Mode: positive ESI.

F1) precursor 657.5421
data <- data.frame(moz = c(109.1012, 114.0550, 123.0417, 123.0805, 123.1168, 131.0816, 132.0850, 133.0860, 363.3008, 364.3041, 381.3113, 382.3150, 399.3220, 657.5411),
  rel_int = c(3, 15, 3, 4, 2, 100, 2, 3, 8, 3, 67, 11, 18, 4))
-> Ion C37H73N2O7+, likely [M+H]+ of C37H72N2O7; structure open. Estimated probability 0.71. tR 508 s.

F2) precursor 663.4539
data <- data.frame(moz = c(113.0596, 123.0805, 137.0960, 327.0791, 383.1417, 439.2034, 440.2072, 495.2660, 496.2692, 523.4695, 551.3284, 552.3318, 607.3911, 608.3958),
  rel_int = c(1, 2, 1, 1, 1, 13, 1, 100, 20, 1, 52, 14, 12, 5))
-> Losses from the precursor: C4H8 to 607.3911. Likely Tris(2,4-di-tert-butylphenyl)phosphate, CC(C)(C)c1ccc(OP(=O)(Oc2ccc(C(C)(C)C)cc2C(C)(C)C)Oc2ccc(C(C)(C)C)cc2C(C)(C)C)c(C(C)(C)C)c1 (C42H63O4P, [M+H]+). Likely class: Organic phosphoric acids and derivatives. Estimated probability 0.84. tR 516 s.
Structure candidates for C42H63O4P [M+H]+, most likely first: Tris(2,4-di-tert-butylphenyl)phosphate, CC(C)(C)c1ccc(OP(=O)(Oc2ccc(C(C)(C)C)cc2C(C)(C)C)Oc2ccc(C(C)(C)C)cc2C(C)(C)C)c(C(C)(C)C)c1, p=0.84 | none of these, p=0.16

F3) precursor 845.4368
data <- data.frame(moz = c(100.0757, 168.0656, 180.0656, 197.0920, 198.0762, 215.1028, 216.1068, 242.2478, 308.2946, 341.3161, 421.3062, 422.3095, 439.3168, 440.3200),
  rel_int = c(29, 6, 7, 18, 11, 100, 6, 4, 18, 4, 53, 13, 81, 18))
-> Small ions: 168.0656 C8H10NO3+, 100.0757 C5H10NO+. No formula scored well. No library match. tR 428 s.

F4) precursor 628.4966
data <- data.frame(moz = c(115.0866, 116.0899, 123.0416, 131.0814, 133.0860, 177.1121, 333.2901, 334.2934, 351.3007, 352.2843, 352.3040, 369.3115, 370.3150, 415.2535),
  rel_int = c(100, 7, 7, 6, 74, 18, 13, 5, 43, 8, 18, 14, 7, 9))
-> Best ion formula, uncertain: C32H70NO10+. This scan alone may not settle the call. tR 495 s.

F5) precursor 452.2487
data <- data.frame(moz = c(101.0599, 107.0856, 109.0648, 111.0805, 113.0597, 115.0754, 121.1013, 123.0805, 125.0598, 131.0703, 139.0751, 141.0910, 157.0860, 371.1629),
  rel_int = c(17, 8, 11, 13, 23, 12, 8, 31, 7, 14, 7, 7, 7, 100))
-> Small ions: 123.0805 C8H11O+, 113.0597 C6H9O2+, 101.0599 C5H9O2+. No formula scored well. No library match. tR 449 s.

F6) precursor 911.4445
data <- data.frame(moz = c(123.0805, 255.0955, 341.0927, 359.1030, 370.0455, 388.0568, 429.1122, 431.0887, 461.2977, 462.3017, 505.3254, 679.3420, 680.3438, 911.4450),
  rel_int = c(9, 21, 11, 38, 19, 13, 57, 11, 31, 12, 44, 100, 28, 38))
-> Small ions: 123.0805 C8H11O+. No formula scored well. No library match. tR 426 s.

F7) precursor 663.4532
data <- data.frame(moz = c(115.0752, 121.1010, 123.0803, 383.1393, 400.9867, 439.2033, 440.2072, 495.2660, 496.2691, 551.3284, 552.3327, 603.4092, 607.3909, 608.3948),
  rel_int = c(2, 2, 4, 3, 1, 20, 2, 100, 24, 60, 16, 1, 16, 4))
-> Losses from the precursor: C4H8 to 607.3909. Likely Tris(2,4-di-tert-butylphenyl)phosphate, CC(C)(C)c1ccc(OP(=O)(Oc2ccc(C(C)(C)C)cc2C(C)(C)C)Oc2ccc(C(C)(C)C)cc2C(C)(C)C)c(C(C)(C)C)c1 (C42H63O4P, [M+H]+). Likely class: Organic phosphoric acids and derivatives. Estimated probability 0.83. tR 521 s.
Structure candidates for C42H63O4P [M+H]+, most likely first: Tris(2,4-di-tert-butylphenyl)phosphate, CC(C)(C)c1ccc(OP(=O)(Oc2ccc(C(C)(C)C)cc2C(C)(C)C)Oc2ccc(C(C)(C)C)cc2C(C)(C)C)c(C(C)(C)C)c1, p=0.83 | none of these, p=0.17

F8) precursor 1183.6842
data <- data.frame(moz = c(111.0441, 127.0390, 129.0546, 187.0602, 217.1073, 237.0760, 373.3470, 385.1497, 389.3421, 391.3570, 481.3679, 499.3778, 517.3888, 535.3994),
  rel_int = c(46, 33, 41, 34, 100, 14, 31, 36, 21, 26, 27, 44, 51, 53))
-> [M+H]+ of C58H102O24; a weak lead is CCCCCCCCCCCC(=O)OC1C(OC2C(C)OC3OC4C(OC(CCCCC)CCCCCCCCCC(=O)OC3C2O)OC(C)C(O)C4O)OC(C)C(OC2OC(C)C(O)C(O)C2O)C1OC1OC(CO)C(O)C(O)C1O or something close to it. Estimated probability 0.50. tR 457 s.

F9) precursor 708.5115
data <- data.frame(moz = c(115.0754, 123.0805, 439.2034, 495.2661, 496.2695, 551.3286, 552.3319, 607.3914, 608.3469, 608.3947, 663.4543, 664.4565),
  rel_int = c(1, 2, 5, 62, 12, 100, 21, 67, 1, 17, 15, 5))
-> Losses from the precursor: C2H7N to 663.4543. Formula candidates: C44H71NO4P+, score 0.16. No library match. tR 524 s.

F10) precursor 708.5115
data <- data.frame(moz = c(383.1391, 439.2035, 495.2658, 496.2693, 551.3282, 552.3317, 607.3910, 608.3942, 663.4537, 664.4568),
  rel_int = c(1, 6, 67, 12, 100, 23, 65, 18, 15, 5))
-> Losses from the precursor: C2H7N to 663.4537. Formula candidates: C44H71NO4P+, score 0.17. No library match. tR 519 s.

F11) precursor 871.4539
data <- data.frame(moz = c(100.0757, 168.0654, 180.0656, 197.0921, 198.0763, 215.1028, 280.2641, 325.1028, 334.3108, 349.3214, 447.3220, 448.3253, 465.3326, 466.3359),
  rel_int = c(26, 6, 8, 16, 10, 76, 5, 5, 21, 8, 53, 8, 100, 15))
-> Small ions: 168.0654 C8H10NO3+, 100.0757 C5H10NO+. No formula scored well. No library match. tR 439 s.

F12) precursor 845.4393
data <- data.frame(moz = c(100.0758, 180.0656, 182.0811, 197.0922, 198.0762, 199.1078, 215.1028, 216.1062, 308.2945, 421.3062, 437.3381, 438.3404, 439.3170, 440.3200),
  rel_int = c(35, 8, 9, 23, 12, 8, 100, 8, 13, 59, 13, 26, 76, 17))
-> Small ions: 100.0758 C5H10NO+. No formula scored well. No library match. tR 431 s.

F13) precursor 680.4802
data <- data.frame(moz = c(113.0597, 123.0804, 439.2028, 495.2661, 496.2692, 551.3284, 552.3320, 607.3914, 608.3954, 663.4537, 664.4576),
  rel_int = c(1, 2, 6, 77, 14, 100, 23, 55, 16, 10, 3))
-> Likely Tris(2,4-di-tert-butylphenyl)phosphate, CC(C)(C)c1ccc(OP(=O)(Oc2ccc(C(C)(C)C)cc2C(C)(C)C)Oc2ccc(C(C)(C)C)cc2C(C)(C)C)c(C(C)(C)C)c1 (C42H63O4P, [M+NH4]+). Likely class: Organic phosphoric acids and derivatives. Estimated probability 0.80. tR 515 s.
Structure candidates for C42H63O4P [M+NH4]+, most likely first: Tris(2,4-di-tert-butylphenyl)phosphate, CC(C)(C)c1ccc(OP(=O)(Oc2ccc(C(C)(C)C)cc2C(C)(C)C)Oc2ccc(C(C)(C)C)cc2C(C)(C)C)c(C(C)(C)C)c1, p=0.80 | none of these, p=0.20

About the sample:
Organism: Chryseobacterium sp. OV705
Acquired on: Q Exactive
Method: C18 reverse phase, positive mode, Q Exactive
Material: culture supernatant
Extract: methanol-water (1:1)
Strain: Chryseobacterium sp. OV705
Medium: R2A
Dataset: Populus trees 153 microbial isolates
Tags: Populus tree, Plant-microbiome
Accession: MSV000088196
